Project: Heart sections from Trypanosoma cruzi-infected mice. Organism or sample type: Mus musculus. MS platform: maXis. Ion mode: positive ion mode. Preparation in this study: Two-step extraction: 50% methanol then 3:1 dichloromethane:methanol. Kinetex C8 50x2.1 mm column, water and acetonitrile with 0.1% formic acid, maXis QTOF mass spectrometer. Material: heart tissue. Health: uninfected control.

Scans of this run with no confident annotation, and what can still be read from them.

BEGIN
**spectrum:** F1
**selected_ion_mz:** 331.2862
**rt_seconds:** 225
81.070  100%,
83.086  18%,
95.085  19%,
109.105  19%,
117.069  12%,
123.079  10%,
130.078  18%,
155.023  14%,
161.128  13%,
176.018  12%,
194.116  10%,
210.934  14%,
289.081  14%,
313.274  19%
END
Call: Best ion formula, uncertain: C19H39O4+.

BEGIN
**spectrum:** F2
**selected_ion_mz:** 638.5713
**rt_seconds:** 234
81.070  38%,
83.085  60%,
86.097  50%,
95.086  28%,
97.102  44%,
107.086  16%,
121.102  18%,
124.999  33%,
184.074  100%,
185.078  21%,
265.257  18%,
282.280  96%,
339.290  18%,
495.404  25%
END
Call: Low-mass fragments fit 121.102 C9H13+, 107.086 C8H11+, 97.102 C7H13+, 95.086 C7H11+, 86.097 C5H12N+, 83.085 C6H11+, 81.070 C6H9+. No confident formula. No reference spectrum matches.

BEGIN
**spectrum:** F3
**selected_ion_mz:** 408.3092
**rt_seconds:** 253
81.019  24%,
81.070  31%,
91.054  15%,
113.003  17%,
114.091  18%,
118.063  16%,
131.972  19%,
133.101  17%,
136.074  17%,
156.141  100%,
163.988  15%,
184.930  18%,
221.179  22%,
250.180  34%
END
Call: Low-mass fragments fit 133.101 C10H13+, 91.054 C7H7+, 81.070 C6H9+. No confident formula. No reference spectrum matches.

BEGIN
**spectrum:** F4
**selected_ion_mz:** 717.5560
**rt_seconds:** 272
86.097  20% = C5H12N+,
87.098  3%,
104.107  3%,
125.001  25%,
184.074  100%,
185.078  7%
END
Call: Best ion formula, uncertain: C39H78N2O7P+.

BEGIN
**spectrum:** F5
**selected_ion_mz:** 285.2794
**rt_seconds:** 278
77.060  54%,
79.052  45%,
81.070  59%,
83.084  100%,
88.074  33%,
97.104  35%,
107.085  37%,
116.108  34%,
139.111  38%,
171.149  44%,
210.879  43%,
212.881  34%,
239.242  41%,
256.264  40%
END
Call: Best ion formula, uncertain: C18H37O2+.

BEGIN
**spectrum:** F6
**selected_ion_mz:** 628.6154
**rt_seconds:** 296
98.060  4%,
98.083  2%,
111.091  7% = C6H11N2+,
307.312  3%,
308.296  43% = C20H38NO+,
309.298  8%,
321.327  100% = C21H41N2+,
322.332  22%,
628.616  34% = C41H78N3O+ precursor
END
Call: [M]+ of C41H78N3O; a weak lead is CCCCCCCCC=CCCCCCCCC(=O)NCC[N+]1(C)CCN=C1CCCCCCCC=CCCCCCCCC or something close to it. Class: Fatty Acyls.
Chance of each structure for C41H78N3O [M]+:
  0.42 CCCCCCCCC=CCCCCCCCC(=O)NCC[N+]1(C)CCN=C1CCCCCCCC=CCCCCCCCC
  0.58 something else

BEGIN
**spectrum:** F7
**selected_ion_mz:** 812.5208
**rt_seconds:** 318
86.096  26% = C5H12N+,
87.099  5%,
125.000  22%,
126.003  2%,
184.074  100%,
185.078  20%,
186.079  8%
END
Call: Best ion formula, uncertain: C45H76NNaO8P+. Another ion of the same compound would help confirm this.

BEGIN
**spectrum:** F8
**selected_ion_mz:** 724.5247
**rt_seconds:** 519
79.052  9%,
81.070  27% = C6H9+,
86.096  16%,
91.052  9%,
93.069  15%,
95.086  18% = C7H11+,
98.982  10%,
109.100  8%,
121.100  8%,
125.000  26%,
184.073  100%,
266.284  10% = C18H36N+,
339.291  18% = C21H39O3+,
361.271  12% = C21H38NaO3+
END
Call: Ion formula C39H76NNaO7P+; adduct and structure open. Class: Glycerophospholipids. Another ion of the same compound would help confirm this.

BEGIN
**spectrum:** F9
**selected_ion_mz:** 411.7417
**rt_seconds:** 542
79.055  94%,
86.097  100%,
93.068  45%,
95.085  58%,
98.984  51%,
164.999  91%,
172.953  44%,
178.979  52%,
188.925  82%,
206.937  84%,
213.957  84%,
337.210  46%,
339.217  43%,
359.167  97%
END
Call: Low-mass fragments fit 95.085 C7H11+, 86.097 C5H12N+, 79.055 C6H7+. No confident formula. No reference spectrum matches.
